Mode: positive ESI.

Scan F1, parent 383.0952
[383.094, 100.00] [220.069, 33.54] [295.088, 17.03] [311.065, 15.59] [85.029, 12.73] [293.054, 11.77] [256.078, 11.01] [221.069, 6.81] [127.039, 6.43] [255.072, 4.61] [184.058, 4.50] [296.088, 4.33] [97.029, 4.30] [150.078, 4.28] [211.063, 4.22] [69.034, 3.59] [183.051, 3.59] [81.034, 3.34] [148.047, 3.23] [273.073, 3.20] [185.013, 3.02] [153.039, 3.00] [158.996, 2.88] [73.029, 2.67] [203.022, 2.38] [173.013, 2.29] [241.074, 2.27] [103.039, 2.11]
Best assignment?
Ion formula probably C15H20NaO10+. This ion alone may not settle the call. Retention time: 0.3 min.

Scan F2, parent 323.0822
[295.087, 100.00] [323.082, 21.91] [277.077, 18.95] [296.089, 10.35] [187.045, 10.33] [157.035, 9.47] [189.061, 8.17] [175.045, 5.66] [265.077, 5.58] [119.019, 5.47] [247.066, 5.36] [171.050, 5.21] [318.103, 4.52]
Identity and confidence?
Neutral losses: CO to 295.087, CH2O2 to 277.077. Retention time: 0.3 min.

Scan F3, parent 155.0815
[137.071, 100.00][C7H9N2O+ (H2O lost)] [95.061, 78.56][C5H7N2+ (C2H4O2 lost)] [110.072, 34.03] [155.081, 28.30][C7H11N2O2+ (precursor)] [131.019, 18.87] [109.076, 7.69][C6H9N2+ (CH2O2 lost)] [112.087, 7.39] [132.020, 6.06] [148.047, 5.14] [149.029, 4.27] [133.016, 4.09] [136.087, 4.07]
Identity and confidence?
Likely formula C7H10N2O2 ([M+H]+, ion C7H11N2O2+). A better scan would help confirm this. Retention time: 0.3 min.
Chance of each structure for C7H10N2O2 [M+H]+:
3-(1-methylimidazol-4-yl)propanoic acid, Cn1cnc(CCC(=O)O)c1, p=0.11
none of these, p=0.89

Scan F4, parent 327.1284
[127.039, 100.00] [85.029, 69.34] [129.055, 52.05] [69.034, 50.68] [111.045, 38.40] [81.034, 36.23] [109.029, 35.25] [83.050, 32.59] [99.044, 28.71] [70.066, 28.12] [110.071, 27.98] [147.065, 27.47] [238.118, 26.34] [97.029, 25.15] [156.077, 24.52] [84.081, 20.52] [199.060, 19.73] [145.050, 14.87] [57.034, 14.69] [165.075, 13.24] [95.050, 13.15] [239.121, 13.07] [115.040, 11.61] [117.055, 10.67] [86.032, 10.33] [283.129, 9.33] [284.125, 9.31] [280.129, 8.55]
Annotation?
Neutral losses: C6H10O5 to 165.075, C6H12O6 to 147.065. Fragments with one fitting formula: 156.077 C6H10N3O2+, 129.055 C6H9O3+, 127.039 C6H7O3+, 117.055 C5H9O3+, 115.040 C5H7O3+, 111.045 C6H7O2+, 110.071 C5H8N3+, 109.029 C6H5O2+, 99.044 C5H7O2+, 97.029 C5H5O2+, 95.050 C6H7O+, 85.029 C4H5O2+, 84.081 C5H10N+, 83.050 C5H7O+, 81.034 C5H5O+, 70.066 C4H8N+, 69.034 C4H5O+, 57.034 C3H5O+. Often a marker: 110.071 (histidine immonium), 84.081 (lysine or pipecolate immonium), 70.066 (proline immonium); isomers are possible. Retention time: 0.4 min.

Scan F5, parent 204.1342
[204.135, 100.00][C8H18N3O3+ (precursor)] [158.129, 47.05][C7H16N3O+ (CH2O2 lost)] [134.081, 31.84][C5H12NO3+ (C3H6N2 lost)] [126.055, 25.20][C6H8NO2+ (C2H10N2O lost)] [86.097, 22.14][C5H12N+] [84.081, 18.74][C5H10N+] [71.050, 17.05][C4H7O+] [70.066, 16.16][C4H8N+] [84.045, 15.64][C4H6NO+] [71.061, 14.37][C3H7N2+] [129.102, 13.70][C6H13N2O+ (C2H5NO2 lost)] [138.055, 11.96] [116.071, 11.49][C5H10NO2+ (C3H8N2O lost)] [144.065, 11.36][C6H10NO3+ (C2H8N2 lost)] [57.045, 10.42][C2H5N2+] [85.029, 8.87][C4H5O2+] [144.102, 8.00][C7H14NO2+ (CH4N2O lost)] [100.076, 7.09][C5H10NO+] [145.049, 6.45] [117.055, 6.35][C5H9O3+ (C3H9N3 lost)] [186.112, 6.02] [130.086, 5.84][C6H12NO2+ (C2H6N2O lost)] [126.092, 5.73][C7H12NO+ (CH6N2O2 lost)] [60.045, 5.42][C2H6NO+] [158.081, 5.20][C7H12NO3+ (CH6N2 lost)] [140.107, 5.00] [88.076, 4.76][C4H10NO+] [88.087, 4.68][C3H10N3+]
Identity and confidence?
Likely formula C8H17N3O3 ([M+H]+, ion C8H18N3O3+). Retention time: 0.4 min.
Chance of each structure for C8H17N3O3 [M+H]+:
CN=C(NC)NCCCC(O)C(=O)O (in silico), p=0.15
none of these, p=0.85

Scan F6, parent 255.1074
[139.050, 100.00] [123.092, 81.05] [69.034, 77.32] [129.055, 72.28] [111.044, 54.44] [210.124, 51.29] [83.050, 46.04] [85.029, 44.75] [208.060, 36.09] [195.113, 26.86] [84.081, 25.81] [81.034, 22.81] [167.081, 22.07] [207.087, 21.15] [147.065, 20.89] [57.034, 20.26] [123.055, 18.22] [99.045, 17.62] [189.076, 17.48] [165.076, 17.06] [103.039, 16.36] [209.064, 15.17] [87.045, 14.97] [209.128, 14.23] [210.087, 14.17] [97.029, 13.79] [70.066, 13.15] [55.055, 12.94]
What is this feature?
Neutral losses: CH3NO to 210.087. Fragments with one fitting formula: 139.050 C6H7N2O2+, 123.092 C7H11N2+, 123.055 C6H7N2O+, 103.039 C4H7O3+, 99.045 C5H7O2+, 87.045 C4H7O2+, 85.029 C4H5O2+, 84.081 C5H10N+, 83.050 C5H7O+, 70.066 C4H8N+, 69.034 C4H5O+, 57.034 C3H5O+. Often a marker: 84.081 (lysine or pipecolate immonium); isomers are possible. Retention time: 0.4 min.

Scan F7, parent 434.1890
[434.189, 100.00][C17H32N5O4S2+ (precursor)] [169.097, 38.28][C8H13N2O2+] [201.069, 25.59][C8H13N2O2S+] [72.081, 15.64][C4H10N+] [127.087, 13.68][C6H11N2O+] [323.156, 11.72][C12H27N4O2S2+] [416.178, 7.39][C17H30N5O3S2+ (H2O lost)] [70.066, 7.38][C4H8N+] [306.130, 5.98][C12H24N3O2S2+] [257.197, 5.44][C12H25N4O2+] [235.056, 5.13] [112.112, 4.43][C7H14N+] [112.039, 4.19][C5H6NO2+] [374.167, 3.85][C15H28N5O2S2+ (C2H4O2 lost)] [272.143, 3.72][C12H22N3O2S+] [159.058, 3.69][C6H11N2OS+] [183.113, 3.66][C9H15N2O2+] [240.170, 3.44][C12H22N3O2+] [151.086, 3.43][C8H11N2O+] [392.178, 3.28][C15H30N5O3S2+ (C2H2O lost)] [266.099, 3.23][C9H20N3O2S2+] [84.081, 3.10][C5H10N+] [129.138, 2.98][C7H17N2+] [336.140, 2.67][C13H26N3O3S2+ (C4H6N2O lost)] [198.160, 2.60][C10H20N3O+] [110.097, 2.48][C7H12N+] [222.160, 2.42][C12H20N3O+] [304.115, 2.40][C12H22N3O2S2+]
Annotation?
Likely formula C17H31N5O4S2 ([M+H]+, ion C17H32N5O4S2+). Class: Carboxylic acids and derivatives. Retention time: 0.4 min.

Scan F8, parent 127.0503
[127.050, 100.00][C5H7N2O2+ (precursor)] [110.024, 26.93][C5H4NO2+ (NH3 lost)] [84.045, 10.02][C4H6NO+ (HNCO lost)] [100.025, 7.88] [105.004, 7.26] [109.040, 7.23][C5H5N2O+ (H2O lost)] [81.034, 6.15] [118.035, 4.32] [82.066, 3.52] [109.029, 3.52] [69.034, 2.73][C4H5O+ (CH2N2O lost)] [98.060, 2.56] [84.081, 2.14] [123.014, 1.95] [109.076, 1.87] [99.044, 1.87] [82.029, 1.86][C4H4NO+ (CH3NO lost)] [71.050, 1.86][C4H7O+ (CN2O lost)] [86.993, 1.78] [56.050, 1.77][C3H6N+ (C2HNO2 lost)] [97.029, 1.63] [84.960, 1.08]
What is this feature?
[M+H]+ of C5H6N2O2, probably Thymine, Cc1cnc(O)nc1O. Retention time: 0.4 min.
Chance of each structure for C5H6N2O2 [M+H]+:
Thymine, Cc1cnc(O)nc1O, p=0.86
none of these, p=0.14

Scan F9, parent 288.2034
[288.203, 100.00][C12H26N5O3+ (precursor)] [70.066, 58.06][C4H8N+] [175.119, 50.68][C6H15N4O2+] [100.076, 37.60][C5H10NO+] [228.098, 29.13] [171.149, 18.18][C9H19N2O+] [84.081, 16.10][C5H10N+] [271.176, 15.80][C12H23N4O3+ (NH3 lost)] [112.051, 15.47][C4H6N3O+] [86.097, 14.37][C5H12N+] [60.056, 12.30] [172.071, 11.30] [116.071, 9.91][C5H10NO2+] [242.114, 9.60] [112.088, 9.42][C5H10N3+] [229.155, 8.48][C11H21N2O3+ (CH5N3 lost)] [158.093, 7.67][C6H12N3O2+] [129.103, 7.02][C6H13N2O+] [130.087, 5.86][C6H12NO2+] [97.029, 4.94][C5H5O2+] [72.082, 4.94][C4H10N+] [188.038, 4.68] [115.087, 4.67][C5H11N2O+] [71.050, 4.31][C4H7O+] [110.072, 4.10][C5H8N3+] [158.081, 4.01][C7H12NO3+] [127.039, 3.98][C6H7O3+] [140.082, 3.80][C6H10N3O+]
Identity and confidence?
[M+H]+ of C12H25N5O3; a weak lead is CCC(C)C(NC(=O)C(N)CCCN=C(N)N)C(=O)O or something close to it. Class: Carboxylic acids and derivatives. Retention time: 0.4 min.

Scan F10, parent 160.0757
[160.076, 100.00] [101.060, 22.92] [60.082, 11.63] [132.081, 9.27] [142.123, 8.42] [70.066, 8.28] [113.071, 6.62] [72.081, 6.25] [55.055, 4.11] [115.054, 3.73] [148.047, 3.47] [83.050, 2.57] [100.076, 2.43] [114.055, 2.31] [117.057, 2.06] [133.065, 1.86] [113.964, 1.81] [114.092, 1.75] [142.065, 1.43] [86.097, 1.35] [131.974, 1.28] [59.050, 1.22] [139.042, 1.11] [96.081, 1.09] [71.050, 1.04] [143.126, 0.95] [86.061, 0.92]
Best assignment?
Likely formula C10H9NO ([M+H]+, ion C10H10NO+). Retention time: 0.4 min.

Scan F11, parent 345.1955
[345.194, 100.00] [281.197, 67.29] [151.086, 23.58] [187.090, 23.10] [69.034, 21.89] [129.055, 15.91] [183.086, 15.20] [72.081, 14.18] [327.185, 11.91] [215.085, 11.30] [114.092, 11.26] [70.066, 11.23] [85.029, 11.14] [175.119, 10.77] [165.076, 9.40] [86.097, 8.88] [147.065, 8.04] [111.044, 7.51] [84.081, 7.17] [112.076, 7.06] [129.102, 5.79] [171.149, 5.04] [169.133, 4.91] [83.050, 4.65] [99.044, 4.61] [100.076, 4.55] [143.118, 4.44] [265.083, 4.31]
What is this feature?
Neutral losses: H2O to 327.185. Fragments with one fitting formula: 129.055 C6H9O3+, 114.092 C6H12NO+, 112.076 C6H10NO+, 111.044 C6H7O2+, 100.076 C5H10NO+, 99.044 C5H7O2+, 86.097 C5H12N+, 85.029 C4H5O2+, 84.081 C5H10N+, 83.050 C5H7O+, 72.081 C4H10N+, 70.066 C4H8N+, 69.034 C4H5O+. Often a marker: 70.066 (proline immonium); isomers are possible. Formula candidates: C15H29N4O3S+ 0.23. Retention time: 0.4 min.

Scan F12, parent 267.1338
[136.062, 100.00] [267.133, 80.52][C13H19N2O4+ (precursor)] [223.144, 44.34][C12H19N2O2+ (CO2 lost)] [101.060, 39.23][C5H9O2+] [208.060, 28.96][C10H10NO4+ (C3H9N lost)] [167.081, 24.13][C8H11N2O2+] [123.092, 23.73][C7H11N2+] [55.055, 18.07][C4H7+] [84.081, 17.37][C5H10N+] [120.081, 11.07][C8H10N+] [150.055, 10.31][C8H8NO2+] [83.050, 10.02][C5H7O+] [150.078, 8.93] [164.070, 7.71][C9H10NO2+] [130.086, 7.32][C6H12NO2+] [121.076, 5.73][C7H9N2+] [149.071, 5.45][C8H9N2O+] [59.050, 4.15][C3H7O+] [96.045, 4.06][C5H6NO+]
Best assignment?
Ion formula probably C13H19N2O4+. A better scan would help confirm this. Retention time: 0.4 min.

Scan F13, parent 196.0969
[196.096, 100.00][C10H14NO3+ (precursor)] [96.045, 97.71][C5H6NO+] [101.060, 53.76][C5H9O2+ (C5H5NO lost)] [55.055, 28.83][C4H7+] [110.060, 28.52][C6H8NO+ (C4H6O2 lost)] [181.059, 25.44] [151.123, 25.15] [87.045, 22.92][C4H7O2+] [83.050, 16.27][C5H7O+] [191.040, 15.34] [137.108, 12.02] [109.076, 11.07] [123.092, 6.77] [59.050, 5.48][C3H7O+] [123.044, 5.20][C7H7O2+ (C3H7NO lost)] [175.052, 5.20] [152.126, 5.13] [178.085, 5.08] [179.130, 4.90] [70.066, 4.87][C4H8N+] [84.081, 4.64][C5H10N+] [152.070, 4.57][C8H10NO2+ (C2H4O lost)] [172.953, 4.56] [135.044, 4.18][C8H7O2+ (C2H7NO lost)] [136.047, 4.17] [151.086, 4.15] [151.038, 4.14][C8H7O3+ (C2H7N lost)] [150.054, 3.94][C8H8NO2+ (C2H6O lost)]
What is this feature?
Likely formula C10H13NO3 ([M+H]+, ion C10H14NO3+). Retention time: 0.4 min.
Chance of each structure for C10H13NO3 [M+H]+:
5-(4-oxo-1-pyridinyl)pentanoic acid, O=C(O)CCCCn1ccc(=O)cc1, p=0.10
none of these, p=0.90

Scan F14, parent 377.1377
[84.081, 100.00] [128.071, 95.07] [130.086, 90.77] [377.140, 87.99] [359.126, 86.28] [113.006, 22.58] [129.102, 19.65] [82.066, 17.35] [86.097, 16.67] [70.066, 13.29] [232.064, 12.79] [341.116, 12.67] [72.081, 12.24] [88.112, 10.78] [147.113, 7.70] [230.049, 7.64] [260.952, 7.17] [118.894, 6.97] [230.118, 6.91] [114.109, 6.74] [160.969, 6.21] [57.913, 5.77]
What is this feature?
Neutral losses: 2 H2O to 341.116. Formula candidates: C15H25N2O7S+ 0.75; C18H22ClN4O3+ 0.12. If right, neutral C15H24N2O7S, [M+H]+. Assuming C15H25N2O7S+: peaks explained: 359.126 C15H23N2O6S+, 341.116 C15H21N2O5S+, 232.064 C9H14NO4S+, 230.118 C14H16NO2+, 230.049 C9H12NO4S+, 147.113 C6H15N2O2+, 130.086 C6H12NO2+, 129.102 C6H13N2O+, 128.071 C6H10NO2+, 113.006 C5H5OS+, 88.112 C5H14N+, 86.097 C5H12N+, 84.081 C5H10N+, 82.066 C5H8N+, 72.081 C4H10N+, 70.066 C4H8N+. Retention time: 0.4 min.

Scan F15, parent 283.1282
[283.129, 100.00][C13H19N2O5+ (precursor)] [182.081, 28.47][C9H12NO3+] [74.061, 28.30][C3H8NO+] [123.092, 20.69][C7H11N2+] [136.062, 19.59] [239.138, 19.07] [84.081, 14.62][C5H10N+] [70.066, 12.01][C4H8N+] [150.077, 11.88][C5H12NO4+] [101.060, 10.96][C5H9O2+] [237.122, 10.44] [165.055, 9.58][C9H9O3+] [265.119, 9.13][C13H17N2O4+ (H2O lost)] [167.080, 8.73] [136.075, 8.64][C8H10NO+] [109.076, 6.34][C6H9N2+] [152.056, 5.55][C4H10NO5+] [84.045, 5.18][C4H6NO+] [130.087, 5.16][C6H12NO2+] [139.050, 5.04][C6H7N2O2+] [150.115, 4.72][C9H14N2+•] [110.072, 4.57] [83.050, 4.50][C5H7O+] [120.081, 4.27][C8H10N+] [218.118, 4.20] [55.055, 4.01][C4H7+] [56.050, 3.99][C3H6N+] [195.111, 3.96]
Identity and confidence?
Likely Thr-Tyr, CC(O)C(N)C(=O)NC(Cc1ccc(O)cc1)C(=O)O or a close isomer (C13H18N2O5, [M+H]+). Class: Carboxylic acids and derivatives. Retention time: 0.5 min.
Chance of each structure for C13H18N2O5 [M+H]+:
Thr-Tyr, CC(O)C(N)C(=O)NC(Cc1ccc(O)cc1)C(=O)O, p=0.74
none of these, p=0.26

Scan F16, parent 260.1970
[86.097, 100.00][C5H12N+] [84.081, 98.10][C5H10N+] [129.102, 44.41][C6H13N2O+] [147.113, 41.36][C6H15N2O2+] [130.086, 34.59][C6H12NO2+] [260.197, 25.90][C12H26N3O3+ (precursor)] [243.169, 12.49] [99.044, 10.50][C5H7O2+] [214.144, 9.61][C11H20NO3+ (CH6N2 lost)] [178.123, 8.82][C11H16NO+ (CH10N2O2 lost)] [148.061, 7.73] [84.045, 6.97][C4H6NO+] [101.108, 6.14][C5H13N2+] [144.102, 6.12][C7H14NO2+] [112.076, 6.10][C6H10NO+] [100.076, 5.87][C5H10NO+] [72.081, 5.56][C4H10N+] [242.138, 5.52] [101.060, 5.35][C5H9O2+] [69.071, 5.29][C5H9+] [83.050, 5.18][C5H7O+] [128.070, 4.68][C6H10NO2+] [147.077, 4.55][C5H11N2O3+] [56.050, 4.54][C3H6N+] [224.091, 4.02] [81.071, 4.01][C6H9+]
Annotation?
Likely formula C12H25N3O3 ([M+H]+, ion C12H26N3O3+). Class: Carboxylic acids and derivatives. Retention time: 0.5 min.
Chance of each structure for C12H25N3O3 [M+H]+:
isoleucyl-lysine, CCC(C)C(N)C(=O)NC(CCCCN)C(=O)O, p=0.20
leucyllysine, CC(C)CC(N)C(=O)NC(CCCCN)C(=O)O, p=0.12
none of these, p=0.68

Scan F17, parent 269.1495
[269.149, 100.00][C13H21N2O4+ (precursor)] [169.097, 25.71][C8H13N2O2+] [69.045, 16.61][C3H5N2+] [101.060, 13.98][C5H9O2+] [136.062, 9.84] [152.071, 8.66][C8H10NO2+] [110.072, 5.96] [55.055, 5.14][C4H7+] [83.050, 3.36][C5H7O+] [84.081, 2.59][C5H10N+] [156.076, 2.57] [123.092, 2.46][C7H11N2+] [223.107, 2.20] [70.066, 2.13][C4H8N+] [251.103, 2.13] [139.050, 2.02][C6H7N2O2+] [170.079, 1.85] [137.065, 1.71] [225.123, 1.59][C11H17N2O3+ (C2H4O lost)] [122.071, 1.45] [252.122, 1.36][C13H18NO4+ (NH3 lost)] [136.076, 1.30][C8H10NO+] [84.045, 1.26][C4H6NO+] [210.088, 1.21] [151.087, 1.17][C8H11N2O+] [182.081, 1.17][C9H12NO3+ (C4H9NO lost)] [59.050, 1.16][C3H7O+] [86.097, 1.12][C5H12N+]
Which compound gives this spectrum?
Ion formula probably C13H21N2O4+. This ion alone may not settle the call. Retention time: 0.5 min.

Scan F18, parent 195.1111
[195.111, 100.00][C8H16N2NaO2+ (precursor)] [135.044, 32.96] [151.123, 21.03] [166.072, 20.10] [96.045, 14.73][C5H6NO+ (C3H10NNaO lost)] [58.066, 11.04][C3H8N+] [101.060, 9.67][C5H9O2+ (C3H7N2Na lost)] [110.060, 7.28][C6H8NO+ (C2H8NNaO lost)] [135.092, 6.59][C8H11N2+ (H5NaO2 lost)] [167.057, 6.50] [181.059, 6.07] [123.092, 5.39][C7H11N2+ (CH5NaO2 lost)] [87.044, 4.68][C4H7O2+] [136.047, 4.13] [167.074, 4.09] [107.049, 3.94][C7H7O+ (CH9N2NaO lost)] [84.081, 2.76][C5H10N+] [125.071, 2.67][C6H9N2O+ (C2H7NaO lost)] [55.055, 2.58][C4H7+] [121.065, 2.35][C8H9O+ (H7N2NaO lost)] [178.086, 2.22] [109.076, 2.14][C6H9N2+ (C2H7NaO2 lost)] [191.039, 2.09] [83.049, 1.92][C5H7O+] [152.126, 1.84] [136.075, 1.81][C8H10NO+ (H6NNaO lost)] [138.067, 1.74] [121.076, 1.68][C7H9N2+ (CH7NaO2 lost)]
Which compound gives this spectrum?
Ion formula probably C8H16N2NaO2+. This ion alone may not settle the call. Retention time: 0.5 min.

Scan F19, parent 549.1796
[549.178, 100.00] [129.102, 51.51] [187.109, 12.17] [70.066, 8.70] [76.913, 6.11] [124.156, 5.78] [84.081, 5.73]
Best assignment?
Fragments with one fitting formula: 129.102 C6H13N2O+, 84.081 C5H10N+, 70.066 C4H8N+. Often a marker: 70.066 (proline immonium); isomers are possible. Retention time: 0.5 min.

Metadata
Organism: Rattus norvegicus
Acquired on: Q Exactive
Preparation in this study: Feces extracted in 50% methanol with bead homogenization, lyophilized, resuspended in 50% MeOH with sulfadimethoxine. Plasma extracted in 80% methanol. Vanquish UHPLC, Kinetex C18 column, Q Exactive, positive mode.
Strain: Sprague Dawley
Extract: methanol-water methanol-water (1:1)
Latitude and longitude as deposited: 42.06 N, 87.67 W
Material: feces
Method: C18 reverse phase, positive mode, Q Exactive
Time: time point 2
Treatment: prebiotic diet (GOS and polydextrose)
Study: ONR Primary - Stool and Plasma
Repository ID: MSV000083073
